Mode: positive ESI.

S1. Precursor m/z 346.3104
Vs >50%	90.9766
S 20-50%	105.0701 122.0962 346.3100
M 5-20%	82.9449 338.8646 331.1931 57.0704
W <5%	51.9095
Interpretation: Ion formula C23H40NO+; adduct and structure open. tR 8.2 min.

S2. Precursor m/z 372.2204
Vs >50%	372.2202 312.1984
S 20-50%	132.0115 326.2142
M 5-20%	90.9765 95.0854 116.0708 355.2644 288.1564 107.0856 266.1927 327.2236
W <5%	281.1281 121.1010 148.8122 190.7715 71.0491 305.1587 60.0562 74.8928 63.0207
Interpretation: Ion C19H34NO4S+, likely [M+H]+ of C19H33NO4S; structure open. A better scan would help confirm this. Confidence 0.80. tR 5.3 min.
Annotated peaks: 71.0491 C4H7O+; 95.0854 C7H11+; 107.0856 C8H11+; 116.0708 C5H10NO2+; 121.1010 C9H13+; 132.0115 C4H6NO2S+; 266.1927 C16H28NS+; 312.1984 C17H30NO2S+ (C2H4O2 lost); 326.2142 C18H32NO2S+ (CH2O2 lost); 372.2202 C19H34NO4S+ precursor

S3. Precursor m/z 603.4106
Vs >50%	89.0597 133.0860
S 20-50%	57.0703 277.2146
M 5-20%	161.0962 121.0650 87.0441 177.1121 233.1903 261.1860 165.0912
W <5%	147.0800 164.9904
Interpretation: Tentatively Igepal CA, CC(C)(C)CC(C)(C)c1ccc(OCCOCCOCCOCCOCCOCCOCCOCCOCCO)cc1 (C32H58O10, [M+H]+). Confidence 0.56. tR 6.0 min.
Chance of each structure for C32H58O10 [M+H]+: 0.56 Igepal CA, CC(C)(C)CC(C)(C)c1ccc(OCCOCCOCCOCCOCCOCCOCCOCCOCCO)cc1; 0.44 not listed
Annotated peaks: 57.0703 C4H9+; 87.0441 C4H7O2+; 89.0597 C4H9O2+; 121.0650 C8H9O+; 133.0860 C6H13O3+; 147.0800 C10H11O+; 161.0962 C11H13O+; 165.0912 C10H13O2+; 177.1121 C8H17O4+; 233.1903 C16H25O+

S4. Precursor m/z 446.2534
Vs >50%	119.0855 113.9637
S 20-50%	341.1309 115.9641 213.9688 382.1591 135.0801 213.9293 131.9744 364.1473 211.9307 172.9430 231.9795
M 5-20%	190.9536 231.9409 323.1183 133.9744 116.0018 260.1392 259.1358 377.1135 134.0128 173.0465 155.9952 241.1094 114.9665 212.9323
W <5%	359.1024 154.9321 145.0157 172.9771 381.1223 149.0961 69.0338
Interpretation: Best ion formula, uncertain: C25H36NO6+. Much of the strong signal is not assigned to this ion. tR 5.5 min.

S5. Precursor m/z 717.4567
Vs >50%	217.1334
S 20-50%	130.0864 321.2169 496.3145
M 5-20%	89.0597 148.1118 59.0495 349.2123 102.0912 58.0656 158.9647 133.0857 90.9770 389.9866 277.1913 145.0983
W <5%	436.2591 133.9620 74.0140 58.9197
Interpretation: Fragments with one fitting formula: 148.1118 C10H14N+, 133.0857 C6H13O3+, 130.0864 C6H12NO2+, 102.0912 C5H12NO+, 89.0597 C4H9O2+, 59.0495 C3H7O+, 58.0656 C3H8N+. No formula scored well. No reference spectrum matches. tR 8.0 min.

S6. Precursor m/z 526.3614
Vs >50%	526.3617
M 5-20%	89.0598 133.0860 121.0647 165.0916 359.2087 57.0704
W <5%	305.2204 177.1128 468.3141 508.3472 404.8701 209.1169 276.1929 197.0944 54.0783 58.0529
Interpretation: Fragments with one fitting formula: 133.0860 C6H13O3+, 121.0647 C8H9O+, 89.0598 C4H9O2+, 57.0704 C4H9+. No formula scored well. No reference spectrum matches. tR 7.6 min.

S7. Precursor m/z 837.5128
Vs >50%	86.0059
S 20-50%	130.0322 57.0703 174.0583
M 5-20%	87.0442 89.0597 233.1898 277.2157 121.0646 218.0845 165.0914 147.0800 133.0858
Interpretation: Fragments with one fitting formula: 165.0914 C10H13O2+, 147.0800 C10H11O+, 133.0858 C6H13O3+, 121.0646 C8H9O+, 89.0597 C4H9O2+, 87.0442 C4H7O2+, 57.0703 C4H9+. No formula scored well. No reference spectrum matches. tR 7.0 min.

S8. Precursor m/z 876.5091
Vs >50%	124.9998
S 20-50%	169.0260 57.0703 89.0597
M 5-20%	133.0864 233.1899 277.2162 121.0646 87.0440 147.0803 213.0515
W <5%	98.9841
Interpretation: Fragments with one fitting formula: 133.0864 C6H13O3+, 121.0646 C8H9O+, 89.0597 C4H9O2+, 87.0440 C4H7O2+, 57.0703 C4H9+. No formula scored well. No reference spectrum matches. tR 5.9 min.

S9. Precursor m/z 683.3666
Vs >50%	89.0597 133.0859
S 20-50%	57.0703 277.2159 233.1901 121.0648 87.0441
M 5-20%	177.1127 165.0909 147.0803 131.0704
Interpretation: Best ion formula, uncertain: C32H59O13S+. Another ion of the same compound would help confirm this. Confidence 0.68. tR 6.0 min.
Annotated peaks: 57.0703 C4H9+; 87.0441 C4H7O2+; 89.0597 C4H9O2+; 121.0648 C8H9O+; 131.0704 C6H11O3+; 133.0859 C6H13O3+; 147.0803 C10H11O+; 165.0909 C10H13O2+; 177.1127 C8H17O4+; 233.1901 C16H25O+; 277.2159 C18H29O2+

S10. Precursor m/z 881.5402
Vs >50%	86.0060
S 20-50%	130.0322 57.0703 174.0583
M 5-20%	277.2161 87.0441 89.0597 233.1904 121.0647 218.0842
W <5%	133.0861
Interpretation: Fragments with one fitting formula: 121.0647 C8H9O+, 89.0597 C4H9O2+, 87.0441 C4H7O2+, 57.0703 C4H9+. No formula scored well. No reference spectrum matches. tR 7.0 min.

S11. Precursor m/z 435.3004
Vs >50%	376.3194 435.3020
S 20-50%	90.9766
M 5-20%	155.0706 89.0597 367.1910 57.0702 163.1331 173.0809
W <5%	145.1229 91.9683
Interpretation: Fragments with one fitting formula: 173.0809 C8H13O4+, 163.1331 C8H19O3+, 155.0706 C8H11O3+, 89.0597 C4H9O2+, 57.0702 C4H9+. No formula scored well. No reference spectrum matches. tR 7.3 min.

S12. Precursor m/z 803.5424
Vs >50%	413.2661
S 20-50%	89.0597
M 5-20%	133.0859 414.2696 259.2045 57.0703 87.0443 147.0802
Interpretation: Best ion formula, uncertain: C48H76NaO8+. Confidence 0.50. tR 5.4 min.
Annotated peaks: 57.0703 C4H9+; 87.0443 C4H7O2+; 147.0802 C10H11O+; 413.2661 C24H38NaO4+

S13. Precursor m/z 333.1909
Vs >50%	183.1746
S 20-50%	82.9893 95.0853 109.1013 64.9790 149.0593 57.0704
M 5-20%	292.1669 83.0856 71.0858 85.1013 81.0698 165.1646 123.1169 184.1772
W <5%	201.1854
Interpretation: Fragments with one fitting formula: 123.1169 C9H15+, 109.1013 C8H13+, 95.0853 C7H11+, 85.1013 C6H13+, 83.0856 C6H11+, 81.0698 C6H9+, 71.0858 C5H11+, 57.0704 C4H9+. No formula scored well. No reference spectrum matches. tR 5.0 min.

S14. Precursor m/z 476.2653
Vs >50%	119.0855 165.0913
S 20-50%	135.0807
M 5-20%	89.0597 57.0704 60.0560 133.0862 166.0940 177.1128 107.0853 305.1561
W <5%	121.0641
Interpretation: Fragments with one fitting formula: 165.0913 C10H13O2+, 135.0807 C9H11O+, 133.0862 C6H13O3+, 119.0855 C9H11+, 107.0853 C8H11+, 89.0597 C4H9O2+, 57.0704 C4H9+. No formula scored well. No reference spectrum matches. tR 5.5 min.

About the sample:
Organism or sample type: Homo sapiens
Acquired on: Q Exactive
Preparation in this study: Fecal samples (200 mg in 1 ml) extracted and analysed by C18 reversed-phase UHPLC on a Thermo Q Exactive in positive mode.
Treatment: stored in buffer
Method: C18 RP UHPLC positive, Q Exactive
Material: stool
Study: Neurogerm Core buffer-stored samples.
Accession: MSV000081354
